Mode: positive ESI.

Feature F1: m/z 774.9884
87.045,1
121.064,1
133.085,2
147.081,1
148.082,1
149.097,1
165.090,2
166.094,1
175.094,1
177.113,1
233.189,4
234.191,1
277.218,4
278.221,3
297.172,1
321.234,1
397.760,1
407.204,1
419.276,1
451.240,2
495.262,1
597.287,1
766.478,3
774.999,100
Small ions: 149.097 C10H13O+, 87.045 C4H7O2+. It comes off at 3.0 min.

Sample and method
Sample origin: Rattus norvegicus
Method: positive mode
Treatment: rest (no exercise)
Strain: high capacity runner (HCR)
Material: isolated skeletal muscle mitochondria (gastrocnemius)
Project: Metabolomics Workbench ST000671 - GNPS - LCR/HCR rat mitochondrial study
Tags: Metabolomics Workbench, ST000671, MS analysis
